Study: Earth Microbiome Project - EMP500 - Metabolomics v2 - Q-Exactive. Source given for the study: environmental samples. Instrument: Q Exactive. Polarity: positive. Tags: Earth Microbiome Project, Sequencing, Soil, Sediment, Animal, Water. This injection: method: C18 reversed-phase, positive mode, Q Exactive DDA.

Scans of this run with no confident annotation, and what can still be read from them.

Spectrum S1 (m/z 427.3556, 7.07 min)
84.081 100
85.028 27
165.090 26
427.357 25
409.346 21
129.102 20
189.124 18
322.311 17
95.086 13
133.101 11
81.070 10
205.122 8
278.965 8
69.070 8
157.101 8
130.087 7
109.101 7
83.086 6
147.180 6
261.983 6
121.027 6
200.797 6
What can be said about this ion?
Losses from the precursor: H2O to 409.346. Small ions: 133.101 C10H13+, 129.102 C6H13N2O+, 109.101 C8H13+, 95.086 C7H11+, 85.028 C4H5O2+, 84.081 C5H10N+, 83.086 C6H11+, 81.070 C6H9+, 69.070 C5H9+. Possible markers: 84.081 (lysine or pipecolate immonium). No confident formula. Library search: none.

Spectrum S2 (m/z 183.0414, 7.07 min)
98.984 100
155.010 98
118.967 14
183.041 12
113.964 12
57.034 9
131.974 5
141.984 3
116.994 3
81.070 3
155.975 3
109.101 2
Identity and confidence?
C5H12O5P+; most likely C5H11O5P as [M+H]+. No structure assigned.
Candidates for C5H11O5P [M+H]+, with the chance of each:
- ethyl oxiran-2-ylmethyl hydrogen phosphate, CCOP(=O)(O)OCC1CO1: 0.20
- CCOP1(=O)OCC(CO)O1 (in silico): 0.09
- CCOP1(=O)OCC(O)CO1 (in silico): 0.03
- not listed: 0.68
Annotated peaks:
- 183.041: C5H12O5P+ precursor
- 155.010: C3H8O5P+ (C2H4 lost)
- 98.984: H4O4P+ (C5H8O lost)
- 57.034: C3H5O+

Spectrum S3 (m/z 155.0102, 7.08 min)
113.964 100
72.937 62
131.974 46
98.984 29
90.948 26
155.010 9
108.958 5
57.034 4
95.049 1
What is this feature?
Composition C3H8O5P+; not identified further. Some main peaks are unassigned, so the spectrum may be mixed.
